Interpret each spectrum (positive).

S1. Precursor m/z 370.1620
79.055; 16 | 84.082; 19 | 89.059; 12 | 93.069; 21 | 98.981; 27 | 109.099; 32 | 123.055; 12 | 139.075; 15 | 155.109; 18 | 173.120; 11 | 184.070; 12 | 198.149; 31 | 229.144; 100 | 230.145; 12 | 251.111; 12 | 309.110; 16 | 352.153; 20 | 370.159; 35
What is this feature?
Mass differences fit C2H8NO4P to 229.144. Fragments with one fitting formula: 89.059 C4H9O2+, 79.055 C6H7+. Observed at 138 s.

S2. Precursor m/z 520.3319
84.081; 9 | 86.094; 8 | 89.060; 100 = C4H9O2+ (*CCOCCO) | 91.057; 9 | 107.070; 13 = C4H11O3+ (*OCCOCCO) | 111.081; 9 = C7H11O+ | 120.080; 16 | 123.079; 14 = C8H11O+ | 129.101; 14 | 133.086; 40 = C6H13O3+ (*CCOCCOCCO) | 145.103; 8 | 149.098; 12 | 184.070; 20 | 221.132; 8 = C17H17+ | 503.303; 50 = C22H47O12+ (loss of NH3) | 504.311; 9 | 518.168; 8 | 520.333; 76 = C22H50NO12+ (precursor)
Annotation?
Likely undecaethylene glycol, OCCOCCOCCOCCOCCOCCOCCOCCOCCOCCOCCO (C22H46O12, [M+NH4]+). Class: Organooxygen compounds. Observed at 138 s.
Possible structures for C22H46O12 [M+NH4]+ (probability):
  undecaethylene glycol, OCCOCCOCCOCCOCCOCCOCCOCCOCCOCCOCCO, p=0.83
  none of these, p=0.17

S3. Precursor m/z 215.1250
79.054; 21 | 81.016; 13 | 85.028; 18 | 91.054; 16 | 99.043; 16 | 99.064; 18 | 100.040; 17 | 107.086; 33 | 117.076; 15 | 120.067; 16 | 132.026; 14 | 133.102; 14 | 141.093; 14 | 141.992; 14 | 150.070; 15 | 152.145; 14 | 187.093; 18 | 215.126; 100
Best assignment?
Mass differences fit C2H4 to 187.093. Observed at 139 s.

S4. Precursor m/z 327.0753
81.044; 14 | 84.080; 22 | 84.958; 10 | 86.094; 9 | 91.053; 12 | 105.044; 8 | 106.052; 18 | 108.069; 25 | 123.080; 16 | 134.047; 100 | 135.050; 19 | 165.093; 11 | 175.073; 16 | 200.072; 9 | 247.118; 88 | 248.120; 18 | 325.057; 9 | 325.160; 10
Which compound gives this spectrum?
Mass differences fit SO3 to 247.118. Fragments with one fitting formula: 84.080 C5H10N+. Often a marker: 84.080 (lysine or pipecolate immonium); isomers are possible. Ranked ion formulas (unconfirmed): C12H15N4O5S+ 0.29. Observed at 139 s.

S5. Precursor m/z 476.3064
84.080; 20 | 85.028; 23 = C4H5O2+ | 86.095; 47 | 87.043; 25 = C4H7O2+ | 88.041; 23 | 89.059; 100 = C4H9O2+ | 99.045; 19 = C5H7O2+ | 107.051; 21 | 109.064; 35 = C7H9O+ | 124.999; 24 | 133.085; 33 = C6H13O3+ | 136.075; 21 | 167.101; 18 | 186.090; 19 = C12H12NO+ | 191.107; 20 = C12H15O2+ | 223.100; 23 | 459.284; 62 | 476.305; 53 = C20H46NO11+ (precursor)
Best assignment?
Ion formula probably C20H46NO11+. Observed at 139 s.

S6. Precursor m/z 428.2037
81.070; 8 = C6H9+ | 83.083; 7 | 84.081; 6 = C5H10N+ | 86.095; 69 = C5H12N+ | 87.043; 12 = C4H7O2+ | 87.100; 7 | 89.059; 17 = C4H9O2+ | 97.101; 6 = C7H13+ | 98.985; 7 = H4O4P+ | 104.107; 38 = C5H14NO+ | 109.099; 6 | 123.080; 6 = C8H11O+ | 124.999; 57 = C2H6O4P+ | 133.084; 7 = C6H13O3+ | 166.061; 6 = C5H13NO3P+ | 184.072; 100 = C5H15NO4P+ | 426.220; 7 | 428.204; 17 = C17H35NO9P+ (precursor)
Best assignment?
A weak lead: LPC 9:1;O2, C17H34NO9P, [M+H]+. Observed at 139 s.

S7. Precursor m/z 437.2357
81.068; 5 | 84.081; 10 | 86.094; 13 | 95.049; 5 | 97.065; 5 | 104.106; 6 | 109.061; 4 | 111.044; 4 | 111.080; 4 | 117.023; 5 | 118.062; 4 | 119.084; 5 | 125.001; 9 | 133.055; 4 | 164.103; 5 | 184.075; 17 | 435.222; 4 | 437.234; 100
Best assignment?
Fragments with one fitting formula: 104.106 C5H14NO+, 84.081 C5H10N+. Often a marker: 104.106 (choline), 84.081 (lysine or pipecolate immonium); isomers are possible. Observed at 139 s.

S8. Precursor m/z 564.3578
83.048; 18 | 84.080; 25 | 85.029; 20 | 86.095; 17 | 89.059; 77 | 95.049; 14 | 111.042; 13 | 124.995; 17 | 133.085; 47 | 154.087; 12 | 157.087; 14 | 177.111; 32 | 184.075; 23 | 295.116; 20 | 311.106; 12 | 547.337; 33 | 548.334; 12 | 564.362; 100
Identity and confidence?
Fragments with one fitting formula: 89.059 C4H9O2+, 86.095 C5H12N+, 85.029 C4H5O2+, 84.080 C5H10N+. Often a marker: 89.059 (polyethylene glycol unit), 84.080 (lysine or pipecolate immonium); isomers are possible. Observed at 139 s.

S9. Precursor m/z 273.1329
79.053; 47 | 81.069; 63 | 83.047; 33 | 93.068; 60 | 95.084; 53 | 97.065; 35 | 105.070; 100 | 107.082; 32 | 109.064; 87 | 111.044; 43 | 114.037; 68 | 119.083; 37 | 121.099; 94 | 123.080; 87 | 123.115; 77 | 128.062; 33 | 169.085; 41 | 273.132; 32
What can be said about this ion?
Mass differences fit C6H12O6 to 93.068. Fragments with one fitting formula: 105.070 C8H9+. Observed at 140 s.

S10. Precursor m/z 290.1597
79.053; 44 = C6H7+ | 81.070; 34 = C6H9+ | 85.067; 13 | 93.068; 20 = C7H9+ | 95.085; 22 = C7H11+ | 101.060; 14 = C5H9O2+ | 105.069; 38 = C8H9+ | 109.064; 51 = C7H9O+ | 111.041; 16 | 117.069; 16 = C9H9+ | 120.083; 28 | 121.100; 73 = C9H13+ | 123.082; 100 | 123.113; 12 | 136.079; 16 | 139.111; 18 = C9H15O+ | 169.084; 21 = C9H13O3+ | 290.162; 23
Annotation?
Ion formula probably C13H24NO6+. This scan alone may not settle the call. Observed at 140 s.

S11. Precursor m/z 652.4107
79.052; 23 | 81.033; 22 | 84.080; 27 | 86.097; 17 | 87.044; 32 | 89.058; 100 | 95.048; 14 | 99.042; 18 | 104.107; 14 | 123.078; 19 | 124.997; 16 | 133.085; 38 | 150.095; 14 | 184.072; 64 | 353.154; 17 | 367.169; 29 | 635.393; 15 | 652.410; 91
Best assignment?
Fragments with one fitting formula: 104.107 C5H14NO+, 89.058 C4H9O2+, 87.044 C4H7O2+, 86.097 C5H12N+, 84.080 C5H10N+. Often a marker: 89.058 (polyethylene glycol unit), 84.080 (lysine or pipecolate immonium); isomers are possible. Observed at 140 s.

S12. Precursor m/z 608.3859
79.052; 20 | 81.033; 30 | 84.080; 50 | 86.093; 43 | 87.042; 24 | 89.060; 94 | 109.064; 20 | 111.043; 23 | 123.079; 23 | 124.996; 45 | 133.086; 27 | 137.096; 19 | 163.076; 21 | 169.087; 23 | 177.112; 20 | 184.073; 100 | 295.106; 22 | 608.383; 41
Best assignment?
Fragments with one fitting formula: 89.060 C4H9O2+, 84.080 C5H10N+. Often a marker: 89.060 (polyethylene glycol unit), 84.080 (lysine or pipecolate immonium); isomers are possible. Observed at 140 s.

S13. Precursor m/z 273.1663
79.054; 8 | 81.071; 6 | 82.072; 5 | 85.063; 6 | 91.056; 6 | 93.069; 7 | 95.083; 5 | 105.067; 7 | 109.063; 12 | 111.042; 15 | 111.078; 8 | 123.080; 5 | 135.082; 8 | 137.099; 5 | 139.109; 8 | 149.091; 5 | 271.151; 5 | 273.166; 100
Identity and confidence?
Fragments with one fitting formula: 81.071 C6H9+, 79.054 C6H7+. Observed at 142 s.

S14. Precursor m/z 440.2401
81.070; 7 = C6H9+ | 83.051; 6 | 86.096; 52 = C5H12N+ | 87.099; 6 | 91.052; 5 = C7H7+ | 95.047; 5 = C6H7O+ | 95.083; 12 | 97.063; 16 = C6H9O+ | 98.983; 11 = H4O4P+ | 104.105; 22 = C5H14NO+ | 115.075; 6 = C6H11O2+ | 121.098; 6 | 123.054; 6 | 123.081; 9 = C8H11O+ | 124.998; 32 = C2H6O4P+ | 184.073; 100 | 185.073; 6 | 440.238; 23
What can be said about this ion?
Ion formula probably C19H39NO8P+. Class: Glycerophospholipids. Observed at 143 s.
Possible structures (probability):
  CCCCCCC(=O)OC(COC(=O)CCC)COP(=O)([O-])OCC[N+](C)(C)C as [M+H]+, p=0.07
  CCCCCC(=O)OC(COC(=O)CCCC)COP(=O)(O)OCC[N+](C)(C)C as [M]+, p=0.07
  CCCCCC(=O)OCC(COP(=O)([O-])OCC[N+](C)(C)C)OC(=O)CCCC as [M+H]+ (in silico), p=0.03
  none of these, p=0.83

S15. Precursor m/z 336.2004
79.054; 83 = C6H7+ | 81.069; 49 = C6H9+ | 83.047; 35 = C5H7O+ | 91.054; 70 = C7H7+ | 93.066; 45 | 97.063; 87 = C6H9O+ | 101.061; 30 = C5H9O2+ | 105.067; 64 | 109.064; 75 = C7H9O+ | 114.037; 55 | 115.077; 39 | 123.079; 100 = C8H11O+ | 130.052; 26 | 139.074; 31 = C8H11O2+ | 157.096; 30 | 169.082; 48 | 176.091; 26 = C7H14NO4+ | 307.107; 28
Annotation?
Ion formula probably C15H30NO7+. The call may need more than this one scan. Observed at 143 s.

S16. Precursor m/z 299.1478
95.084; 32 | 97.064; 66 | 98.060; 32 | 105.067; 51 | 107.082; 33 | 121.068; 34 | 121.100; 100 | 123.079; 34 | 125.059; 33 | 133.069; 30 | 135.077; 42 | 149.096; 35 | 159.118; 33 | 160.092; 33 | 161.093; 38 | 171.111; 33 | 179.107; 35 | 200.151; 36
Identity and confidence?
Ion formula probably C15H23O6+. This scan alone may not settle the call. Observed at 143 s.

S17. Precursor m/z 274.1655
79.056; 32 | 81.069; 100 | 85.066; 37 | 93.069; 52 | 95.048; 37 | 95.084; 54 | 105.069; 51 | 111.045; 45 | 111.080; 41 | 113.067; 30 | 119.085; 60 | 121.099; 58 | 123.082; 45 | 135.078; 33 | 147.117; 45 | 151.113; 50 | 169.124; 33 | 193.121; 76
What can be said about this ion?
Ranked ion formulas (unconfirmed): C13H24NO5+ 0.50. Observed at 144 s.

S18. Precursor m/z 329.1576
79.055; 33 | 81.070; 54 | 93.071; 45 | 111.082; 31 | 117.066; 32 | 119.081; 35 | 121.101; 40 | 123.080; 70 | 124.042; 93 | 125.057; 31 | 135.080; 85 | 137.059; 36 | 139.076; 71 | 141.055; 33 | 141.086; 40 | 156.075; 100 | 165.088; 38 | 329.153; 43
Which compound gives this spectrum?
Ion formula probably C16H25O7+. This scan alone may not settle the call. Observed at 144 s.

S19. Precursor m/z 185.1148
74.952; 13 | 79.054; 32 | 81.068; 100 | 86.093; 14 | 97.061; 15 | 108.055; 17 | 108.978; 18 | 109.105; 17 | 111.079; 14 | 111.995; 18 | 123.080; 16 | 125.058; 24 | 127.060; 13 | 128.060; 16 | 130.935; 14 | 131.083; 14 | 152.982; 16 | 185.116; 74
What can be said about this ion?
Mass differences fit 3 H2O to 131.083. Observed at 144 s.

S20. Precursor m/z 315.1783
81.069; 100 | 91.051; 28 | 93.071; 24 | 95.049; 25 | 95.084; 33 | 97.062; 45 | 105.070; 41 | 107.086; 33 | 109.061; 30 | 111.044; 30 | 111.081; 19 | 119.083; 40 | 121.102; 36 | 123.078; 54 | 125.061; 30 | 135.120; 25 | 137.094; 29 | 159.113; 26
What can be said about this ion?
Fragments with one fitting formula: 121.102 C9H13+, 107.086 C8H11+, 105.070 C8H9+, 93.071 C7H9+. Observed at 144 s.

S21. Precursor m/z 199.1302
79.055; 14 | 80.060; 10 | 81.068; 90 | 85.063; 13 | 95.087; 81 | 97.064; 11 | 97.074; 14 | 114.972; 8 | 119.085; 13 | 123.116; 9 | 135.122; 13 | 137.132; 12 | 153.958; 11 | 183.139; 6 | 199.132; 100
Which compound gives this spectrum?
Not annotated. Observed at 148 s.

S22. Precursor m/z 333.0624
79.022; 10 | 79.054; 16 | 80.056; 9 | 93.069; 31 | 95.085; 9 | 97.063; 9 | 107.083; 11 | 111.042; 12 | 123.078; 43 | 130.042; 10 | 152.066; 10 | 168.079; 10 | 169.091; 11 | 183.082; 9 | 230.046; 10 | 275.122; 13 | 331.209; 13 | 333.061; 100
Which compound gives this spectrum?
Ion formula probably C12H14N4NaO4S+. This ion alone may not settle the call. Observed at 148 s.

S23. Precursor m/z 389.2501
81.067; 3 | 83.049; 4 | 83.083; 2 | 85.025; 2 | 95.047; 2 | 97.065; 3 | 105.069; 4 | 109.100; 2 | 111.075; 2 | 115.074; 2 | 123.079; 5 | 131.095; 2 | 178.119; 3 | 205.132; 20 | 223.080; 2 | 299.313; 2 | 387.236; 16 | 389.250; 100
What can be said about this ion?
No annotation. Observed at 148 s.

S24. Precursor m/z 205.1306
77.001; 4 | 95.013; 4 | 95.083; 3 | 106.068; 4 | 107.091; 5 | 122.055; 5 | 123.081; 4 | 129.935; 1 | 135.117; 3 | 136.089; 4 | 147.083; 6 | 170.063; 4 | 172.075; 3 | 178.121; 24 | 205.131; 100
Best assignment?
Fragments with one fitting formula: 135.117 C10H15+, 123.081 C8H11O+. Observed at 149 s.

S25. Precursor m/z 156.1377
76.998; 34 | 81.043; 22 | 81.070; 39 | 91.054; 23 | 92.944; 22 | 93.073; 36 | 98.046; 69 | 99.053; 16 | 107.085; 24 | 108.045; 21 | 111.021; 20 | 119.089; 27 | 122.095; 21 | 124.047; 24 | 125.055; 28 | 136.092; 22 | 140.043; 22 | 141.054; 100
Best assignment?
Ion formula probably C9H18NO+. This scan alone may not settle the call. Some main peaks are unassigned, so the spectrum may be mixed. Observed at 149 s.

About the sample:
Species: Mus musculus
Mass spectrometer: maXis
Dataset: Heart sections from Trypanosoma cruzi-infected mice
